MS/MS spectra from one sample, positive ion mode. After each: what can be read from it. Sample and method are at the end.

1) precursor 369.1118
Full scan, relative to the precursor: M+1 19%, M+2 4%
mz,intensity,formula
71.990,3,
85.029,10,C4H5O2+
97.029,3,
127.039,2,
130.065,58,C9H8N+ indolylmethyl (quinolinium)
145.050,4,
156.068,4,
162.037,8,C9H8NS+
173.029,3,
174.037,21,C10H8NS+ (C6H13NO6 lost)
189.048,5,C10H9N2S+ (C6H12O6 lost)
190.056,8,
207.059,100,C10H11N2OS+ (C6H10O5 lost)
Annotation: [M+H]+ of C16H20N2O6S, probably 3-Indolylmethyldesulfoglucosinolate, OCC1OC(SC(Cc2c[nH]c3ccccc23)=NO)C(O)C(O)C1O. Confidence 0.78. Elutes at 6.0 min. Energy setting: 30.
Candidates for C16H20N2O6S [M+H]+, with the chance of each: 3-Indolylmethyldesulfoglucosinolate, OCC1OC(SC(Cc2c[nH]c3ccccc23)=NO)C(O)C(O)C1O 0.78; something else 0.22

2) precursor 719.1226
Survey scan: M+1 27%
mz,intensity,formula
379.043,100,C15H16KO9+
Annotation: C30H32KO18+; most likely C30H32O18 as [M+K]+. No structure assigned. This ion alone may not settle the call. Confidence 0.81. Elutes at 6.1 min. Energy setting: 30.

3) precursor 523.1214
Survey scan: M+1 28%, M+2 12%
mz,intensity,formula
58.122,3,
58.126,1,
275.068,2,C16H12NaO3+
479.131,16,C24H24NaO9+ (CO2 lost)
523.121,100,C25H24NaO11+ precursor
Annotation: C25H24NaO11+; most likely C25H24O11 as [M+Na]+. No structure assigned. Confidence 0.98. Elutes at 6.1 min. Energy setting: 30.
Candidates for C25H24O11 [M+Na]+, with the chance of each: Cc1ccc(-c2coc3cc(OC4OC(COC(=O)CC(=O)O)C(O)C(O)C4O)ccc3c2=O)cc1 0.07; Cc1c(OC2OC(COC(=O)CC(=O)O)C(O)C(O)C2O)ccc2c(-c3ccccc3)cc(=O)oc12 (in silico) 0.06; something else 0.87

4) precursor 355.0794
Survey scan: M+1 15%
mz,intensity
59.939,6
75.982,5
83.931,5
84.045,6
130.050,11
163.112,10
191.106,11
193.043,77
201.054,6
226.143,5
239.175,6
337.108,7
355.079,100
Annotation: The ion is C14H20KO8+. This ion alone may not settle the call. Elutes at 6.1 min. Energy setting: 30.

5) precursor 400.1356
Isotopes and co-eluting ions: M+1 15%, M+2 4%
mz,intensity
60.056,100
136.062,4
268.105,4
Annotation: Formula candidates: C16H22N3O9+ 0.88. The first would be C16H21N3O9 as [M+H]+. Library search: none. Elutes at 6.1 min. Energy setting: 30.

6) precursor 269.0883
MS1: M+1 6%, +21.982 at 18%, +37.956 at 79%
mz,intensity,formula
137.046,100,C5H5N4O+ (C5H8O4 lost)
Annotation: C10H13N4O5+; most likely C10H12N4O5 as [M+H]+. No structure assigned. This scan alone may not settle the call. Confidence 0.73. Elutes at 6.2 min. Energy setting: 30.
Candidates for C10H12N4O5 [M+H]+, with the chance of each: Inosine, O=c1nc[nH]c2c1ncn2C1OC(CO)C(O)C1O 0.32; Allopurinol riboside, OCC1OC(n2ncc3c(O)ncnc32)C(O)C1O 0.09; something else 0.59

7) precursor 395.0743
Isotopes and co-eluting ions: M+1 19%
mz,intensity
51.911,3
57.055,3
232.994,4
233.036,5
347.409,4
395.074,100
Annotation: The ion is C16H20KO9+. This ion alone may not settle the call. Elutes at 6.2 min. Energy setting: 30.

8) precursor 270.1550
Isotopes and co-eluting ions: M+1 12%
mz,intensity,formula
84.925,44,
85.028,68,C4H5O2+ (C6H19NO5 lost)
99.077,52,
103.039,100,C4H7O3+ (C6H17NO4 lost)
121.086,51,C5H13O3+ (C5H11NO4 lost)
124.040,52,C6H6NO2+ (C4H18O5 lost)
138.049,62,
162.994,57,
207.122,49,C9H19O5+ (CH5NO2 lost)
Annotation: Best ion formula, uncertain: C10H24NO7+. This scan alone may not settle the call. Confidence 0.80. Elutes at 6.2 min. Energy setting: 30.
Candidates for C10H20O7 [M+NH4]+, with the chance of each: 2,3-Butanediol glucoside, CC(O)C(C)OC1OC(CO)C(O)C(O)C1O 0.10; something else 0.90

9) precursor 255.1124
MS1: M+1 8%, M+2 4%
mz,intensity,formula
59.061,4,C2H7N2+ (C5H12N2O4S lost)
60.056,100,
Annotation: Best ion formula, uncertain: C7H19N4O4S+. Confidence 0.53. Elutes at 6.2 min. Energy setting: 30.

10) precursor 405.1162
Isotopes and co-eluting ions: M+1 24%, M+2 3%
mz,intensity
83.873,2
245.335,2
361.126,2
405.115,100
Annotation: The ion is C15H26KO10+. This ion alone may not settle the call. Elutes at 6.3 min. Energy setting: 30.

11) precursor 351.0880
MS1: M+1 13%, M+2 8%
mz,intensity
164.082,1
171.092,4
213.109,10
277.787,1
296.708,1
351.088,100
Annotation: Best ion formula, uncertain: C12H24KO7S+. This ion alone may not settle the call. Elutes at 6.3 min. Energy setting: 30.

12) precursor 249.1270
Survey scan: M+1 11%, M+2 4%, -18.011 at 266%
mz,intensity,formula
56.050,3,C3H6N+ (C7H15NO3S lost)
74.060,15,C3H8NO+ (C7H13NO2S lost)
76.039,6,C2H6NO2+ (C8H15NOS lost)
82.065,3,C5H8N+ (C5H13NO3S lost)
102.055,11,C4H8NO2+ (C6H13NOS lost)
103.058,2,
120.066,18,C4H10NO3+ (C6H11NS lost)
130.069,5,C6H12NS+ (C4H9NO3 lost)
131.053,14,C6H11OS+ (C4H10N2O2 lost)
138.091,5,C8H12NO+ (C2H9NO2S lost)
184.097,17,C9H14NO3+ (CH7NS lost)
205.101,9,C8H17N2O2S+ (C2H4O lost)
232.100,14,C10H18NO3S+ (NH3 lost)
249.127,100,C10H21N2O3S+ precursor
Annotation: C10H21N2O3S+; most likely C10H20N2O3S as [M+H]+. No structure assigned. Class: Carboxylic acids and derivatives. Confidence 0.89. Elutes at 6.3 min. Energy setting: 30.

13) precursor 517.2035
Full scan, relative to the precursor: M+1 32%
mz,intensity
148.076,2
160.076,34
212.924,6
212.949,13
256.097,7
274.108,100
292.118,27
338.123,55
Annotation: Formula candidates: C22H33N2O12+ 0.88. Under C22H33N2O12+: main product ions: 338.123 C16H20NO7+, 292.118 C15H18NO5+, 274.108 C15H16NO4+, 256.097 C15H14NO3+, 160.076 C10H10NO+. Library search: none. Elutes at 6.4 min. Energy setting: 30.

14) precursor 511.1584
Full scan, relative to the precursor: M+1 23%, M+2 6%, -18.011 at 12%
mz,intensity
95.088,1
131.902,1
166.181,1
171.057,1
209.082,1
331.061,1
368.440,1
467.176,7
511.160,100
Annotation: The ion is C22H32KO11+. This ion alone may not settle the call. Elutes at 6.4 min. Energy setting: 30.

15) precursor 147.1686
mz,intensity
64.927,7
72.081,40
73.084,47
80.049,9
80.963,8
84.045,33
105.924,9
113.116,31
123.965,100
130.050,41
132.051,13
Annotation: The ion is C7H20N3+. The selected precursor is its M+1 isotope peak. The spectrum may be mixed. Elutes at 6.4 min. Energy setting: 30.

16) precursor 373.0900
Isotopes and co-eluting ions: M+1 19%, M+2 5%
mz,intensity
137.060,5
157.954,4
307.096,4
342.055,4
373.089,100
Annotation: The ion is C14H22KO9+. This ion alone may not settle the call. Elutes at 6.4 min. Energy setting: 30.

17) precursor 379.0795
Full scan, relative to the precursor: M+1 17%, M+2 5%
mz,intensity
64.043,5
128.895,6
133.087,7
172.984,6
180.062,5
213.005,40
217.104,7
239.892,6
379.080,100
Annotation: The ion is C16H20KO8+. This ion alone may not settle the call. Elutes at 6.4 min. Energy setting: 30.

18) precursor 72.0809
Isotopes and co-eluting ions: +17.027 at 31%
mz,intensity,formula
53.039,1,
55.055,31,C4H7+ (NH3 lost)
57.058,11,
72.081,100,C4H10N+ precursor
Annotation: The ion is C4H10N+. May be an in-source fragment. Confidence 1.00. Elutes at 6.5 min. Energy setting: 30.

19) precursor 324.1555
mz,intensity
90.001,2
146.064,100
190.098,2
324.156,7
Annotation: Best ion formula, uncertain: C15H22N3O5+. This ion alone may not settle the call. Some main peaks are unassigned, so the spectrum may be mixed. The spectrum may be mixed. Elutes at 6.5 min. Energy setting: 30.

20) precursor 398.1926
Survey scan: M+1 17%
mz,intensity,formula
129.066,11,C5H9N2O2+
147.076,5,C5H11N2O3+
175.039,22,C10H7O3+
202.126,5,
204.122,4,
207.066,100,C11H11O4+ (C7H17N3O3 lost)
212.954,6,
212.979,2,
236.114,9,C9H18NO6+ (C9H10N2O lost)
353.135,5,C16H21N2O7+ (C2H7N lost)
Annotation: C18H28N3O7+; most likely C18H24N2O7 as [M+NH4]+. No structure assigned. Confidence 0.86. Elutes at 6.6 min. Energy setting: 30.
Candidates for C18H24N2O7 [M+NH4]+, with the chance of each: CCOc1c(OC)cc(C=CC(=O)NC(CCC(N)=O)C(=O)O)cc1OC (in silico) 0.13; something else 0.87

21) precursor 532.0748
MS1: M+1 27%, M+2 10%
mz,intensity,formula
256.077,8,C10H19KNO2S+
290.065,23,
452.118,100,C16H31KNO7S2+ (SO3 lost)
Annotation: [M+K]+ of C16H31NO10S3, probably (Methylsulfinyl)octyl glucosinolate, C[S+]([O-])CCCCCCCCC(=NOS(=O)(=O)O)SC1OC(CO)C(O)C(O)C1O. Class: Organooxygen compounds. This ion alone may not settle the call. Confidence 0.74. Elutes at 6.6 min. Energy setting: 30.

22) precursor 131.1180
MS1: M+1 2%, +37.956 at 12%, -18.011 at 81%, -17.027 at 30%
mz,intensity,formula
60.056,16,
72.081,100,C4H10N+ (C2H5NO lost)
76.065,8,
102.896,6,
103.054,74,
114.091,77,C6H12NO+ (NH3 lost)
114.101,12,
131.118,9,C6H15N2O+ precursor
Annotation: [M+H]+ of C6H14N2O, probably N-acetylputrescine, CC(=O)NCCCCN. Class: Carboximidic acids and derivatives. Confidence 0.77. Elutes at 6.8 min. Energy setting: 30.
Candidates for C6H14N2O [M+H]+, with the chance of each: N-acetylputrescine, CC(=O)NCCCCN 0.77; something else 0.23

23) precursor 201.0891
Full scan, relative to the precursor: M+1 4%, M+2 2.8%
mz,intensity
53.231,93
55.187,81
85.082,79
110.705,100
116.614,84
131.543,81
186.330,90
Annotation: Best ion formula, uncertain: C11H14NaO2+. This ion alone may not settle the call. Some main peaks are unassigned, so the spectrum may be mixed. Elutes at 6.8 min. Energy setting: 30.

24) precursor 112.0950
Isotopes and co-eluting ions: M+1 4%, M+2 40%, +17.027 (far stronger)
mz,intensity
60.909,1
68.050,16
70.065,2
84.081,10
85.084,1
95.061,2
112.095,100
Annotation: No formula scored well. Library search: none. Elutes at 7.2 min. Energy setting: 30.

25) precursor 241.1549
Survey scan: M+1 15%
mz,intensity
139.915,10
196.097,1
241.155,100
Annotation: The ion is C12H21N2O3+. This scan alone may not settle the call. Elutes at 7.2 min. Energy setting: 30.

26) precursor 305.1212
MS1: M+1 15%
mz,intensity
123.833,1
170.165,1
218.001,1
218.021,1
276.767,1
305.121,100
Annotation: The ion is C11H22NaO8+. This ion alone may not settle the call. Elutes at 7.3 min. Energy setting: 30.

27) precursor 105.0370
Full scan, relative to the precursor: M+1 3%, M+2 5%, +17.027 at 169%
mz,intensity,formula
62.990,19,CH3OS+ (C3H6 lost)
65.006,1,
75.026,2,C3H7S+ (CH2O lost)
77.006,33,C2H5OS+ (C2H4 lost)
105.037,100,C4H9OS+ precursor
Annotation: C4H9OS+; most likely C4H8OS as [M+H]+. No structure assigned. Confidence 0.89. Elutes at 7.4 min. Energy setting: 30.
Candidates for C4H8OS [M+H]+, with the chance of each: tetrahydrothiophene 1-oxide, O=S1CCCC1 0.38; something else 0.62

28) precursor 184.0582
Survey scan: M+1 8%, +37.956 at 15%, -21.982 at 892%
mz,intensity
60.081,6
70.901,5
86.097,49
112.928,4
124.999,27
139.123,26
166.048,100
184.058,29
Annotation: Best ion formula, uncertain: C6H11NNaO4+. Elutes at 7.5 min. Energy setting: 30.

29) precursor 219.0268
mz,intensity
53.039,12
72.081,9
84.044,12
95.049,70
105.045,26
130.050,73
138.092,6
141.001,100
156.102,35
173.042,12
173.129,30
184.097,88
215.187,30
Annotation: Fragments with one fitting formula: 130.050 C5H8NO3+, 95.049 C6H7O+, 84.044 C4H6NO+, 53.039 C4H5+. No formula scored well. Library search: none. Elutes at 7.5 min. Energy setting: 30.

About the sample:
Source: Arabidopsis thaliana
Acquired on: Thermo Q Exactive HF hybrid Orbitrap
Method: HILIC amide, positive mode
Material: plant tissue
Data set: Arabidopsis Nit1 knockout metabolomics
